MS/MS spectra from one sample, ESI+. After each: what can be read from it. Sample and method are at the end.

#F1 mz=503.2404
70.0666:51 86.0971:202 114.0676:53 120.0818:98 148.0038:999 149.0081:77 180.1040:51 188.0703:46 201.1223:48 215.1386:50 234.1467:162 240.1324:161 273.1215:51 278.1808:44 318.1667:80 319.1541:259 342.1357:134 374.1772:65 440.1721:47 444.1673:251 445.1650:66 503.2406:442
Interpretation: C21H40N2NaO8S+; most likely C21H40N2O8S as [M+Na]+. No structure assigned. Likely class: Fatty Acyls. RT 227 s.
Chance of each structure for C21H40N2O8S [M+Na]+: 0.22 C[N+](C)(C)CC(CC(=O)[O-])OC(=O)CCCCCCCCCCC(=O)NCCS(=O)(=O)O (in silico); 0.78 none of these
Peak formulas, by exact mass: 86.0971 = C5H12N+; 120.0818 = C8H10N+; 188.0703 = C11H10NO2+; 215.1386 = C10H19N2O3+; 234.1467 = C12H21NNaO2+; 319.1541 = C18H23O5+; 342.1357 = C14H25NNaO5S+; 444.1673 = C18H31NNaO8S+ loss of C3H9N; 503.2406 = precursor

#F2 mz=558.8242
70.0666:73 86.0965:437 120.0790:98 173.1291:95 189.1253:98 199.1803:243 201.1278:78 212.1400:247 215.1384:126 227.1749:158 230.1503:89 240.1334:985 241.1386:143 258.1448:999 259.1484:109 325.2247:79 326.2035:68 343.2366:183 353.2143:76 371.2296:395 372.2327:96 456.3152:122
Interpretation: Small ions: 173.1291 C8H17N2O2+, 86.0965 C5H12N+. Often a marker: 86.0965 (leucine or isoleucine immonium); isomers are possible. RT 212 s.

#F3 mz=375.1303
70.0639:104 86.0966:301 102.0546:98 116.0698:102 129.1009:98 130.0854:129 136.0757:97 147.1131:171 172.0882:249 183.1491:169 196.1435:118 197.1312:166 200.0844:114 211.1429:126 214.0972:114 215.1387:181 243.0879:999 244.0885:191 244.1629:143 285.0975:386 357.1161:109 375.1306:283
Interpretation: Tentative composition C17H19N4O6+. RT 191 s.
Chance of each structure for C17H18N4O6 [M+H]+: 0.20 Vitamin B2 aldehyde, Cc1cc2nc3c(=O)[nH]c(=O)nc-3n(CC(O)C(O)C(O)C=O)c2cc1C; 0.16 1-(a-ribofuranosyl)-lumichrome, Cc1cc2nc3c(=O)[nH]c(=O)n(C4OC(CO)C(O)C4O)c3nc2cc1C; 0.07 Cc1cc2nc3c(=O)[nH]c(=O)nc-3n(CC3OC(O)C(O)C3O)c2cc1C; 0.04 Cc1cc2nc3c(=O)n(C4OC(CO)C(O)C4O)c(=O)nc-3[nH]c2cc1C (in silico); 0.53 none of these
Peak formulas, by exact mass: 86.0966 = C5H12N+; 102.0546 = C4H8NO2+; 116.0698 = C5H10NO2+; 136.0757 = C8H10NO+; 172.0882 = C12H12O+•; 200.0844 = C13H12O2+•; 214.0972 = C12H12N3O+; 243.0879 = C12H11N4O2+; 375.1306 = precursor

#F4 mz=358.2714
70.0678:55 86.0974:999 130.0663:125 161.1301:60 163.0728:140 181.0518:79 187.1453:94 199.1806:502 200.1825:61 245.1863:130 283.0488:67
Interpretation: C18H36N3O4+; most likely C18H35N3O4 as [M+H]+. No structure assigned. This scan alone may not settle the call. RT 225 s.
Chance of each structure for C18H35N3O4 [M+H]+: 0.12 Leu-leu-leu, CC(C)CC(N)C(=O)NC(CC(C)C)C(=O)NC(CC(C)C)C(=O)O; 0.88 none of these
Peak formulas, by exact mass: 86.0974 = C5H12N+; 130.0663 = C9H8N+; 187.1453 = C9H19N2O2+; 199.1806 = C11H23N2O+; 245.1863 = C12H25N2O3+

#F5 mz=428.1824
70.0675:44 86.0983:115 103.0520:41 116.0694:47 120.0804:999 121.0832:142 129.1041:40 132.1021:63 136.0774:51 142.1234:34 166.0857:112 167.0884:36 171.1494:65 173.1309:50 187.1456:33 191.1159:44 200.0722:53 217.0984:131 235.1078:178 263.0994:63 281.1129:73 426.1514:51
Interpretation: [M+H]+ of C22H25N3O6; a weak lead is Phe-Asp-Phe, NC(Cc1ccccc1)C(=O)NC(CC(=O)O)C(=O)NC(Cc1ccccc1)C(=O)O or something close to it. RT 204 s.
Chance of each structure for C22H25N3O6 [M+H]+: 0.64 Phe-Asp-Phe, NC(Cc1ccccc1)C(=O)NC(CC(=O)O)C(=O)NC(Cc1ccccc1)C(=O)O; 0.36 none of these
Peak formulas, by exact mass: 120.0804 = C8H10N+; 132.1021 = C6H14NO2+; 166.0857 = C9H12NO2+; 171.1494 = C9H19N2O+; 235.1078 = C12H15N2O3+; 281.1129 = C13H17N2O5+

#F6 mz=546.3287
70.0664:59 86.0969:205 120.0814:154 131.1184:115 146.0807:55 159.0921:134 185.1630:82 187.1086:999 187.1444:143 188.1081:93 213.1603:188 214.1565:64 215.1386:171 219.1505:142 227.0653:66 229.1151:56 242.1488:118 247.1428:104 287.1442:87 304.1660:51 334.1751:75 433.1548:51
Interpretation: Tentative composition C28H44N5O6+. RT 224 s.
Peak formulas, by exact mass: 86.0969 = C5H12N+; 120.0814 = C8H10N+; 131.1184 = C6H15N2O+; 146.0807 = C6H12NO3+; 159.0921 = C10H11N2+; 187.1086 = C8H15N2O3+; 187.1444 = C9H19N2O2+; 188.1081 = C12H14NO+; 213.1603 = C11H21N2O2+; 215.1386 = C10H19N2O3+; 229.1151 = C5H17N4O6+; 247.1428 = C12H17N5O+•; 287.1442 = C21H19O+; 304.1660 = C16H22N3O3+

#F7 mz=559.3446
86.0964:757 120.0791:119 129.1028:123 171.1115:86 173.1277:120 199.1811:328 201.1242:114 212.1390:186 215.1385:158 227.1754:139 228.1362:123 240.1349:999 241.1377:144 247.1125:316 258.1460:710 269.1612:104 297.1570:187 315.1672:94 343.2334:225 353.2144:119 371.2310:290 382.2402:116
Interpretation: C25H47N6O8+; most likely C25H46N6O8 as [M+H]+. No structure assigned. This scan alone may not settle the call. RT 213 s.
Peak formulas, by exact mass: 86.0964 = C5H12N+; 129.1028 = C6H13N2O+; 199.1811 = C11H23N2O+; 201.1242 = C9H17N2O3+; 212.1390 = C10H18N3O2+; 215.1385 = C10H19N2O3+; 227.1754 = C12H23N2O2+; 240.1349 = C11H18N3O3+; 247.1125 = C18H15O+; 258.1460 = C11H20N3O4+; 269.1612 = C12H21N4O3+; 315.1672 = C13H23N4O5+; 343.2334 = C16H31N4O4+; 353.2144 = C12H29N6O6+; 371.2310 = C19H33NO6+•

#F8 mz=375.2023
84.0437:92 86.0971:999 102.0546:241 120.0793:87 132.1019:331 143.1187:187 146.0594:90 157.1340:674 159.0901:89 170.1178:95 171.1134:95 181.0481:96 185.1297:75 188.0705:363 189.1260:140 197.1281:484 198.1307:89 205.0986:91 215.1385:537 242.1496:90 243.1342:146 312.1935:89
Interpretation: Small ions: 171.1134 C8H15N2O2+, 170.1178 C9H16NO2+, 157.1340 C8H17N2O+, 132.1019 C6H14NO2+, 102.0546 C4H8NO2+. RT 196 s.

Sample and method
Species: Acinonyx jubatus
MS platform: maXis
Sample: material: feces; extract: 50% methanol; treatment: diet transition phase 2; method: C18 UHPLC, maXis Q-TOF, positive mode
Title: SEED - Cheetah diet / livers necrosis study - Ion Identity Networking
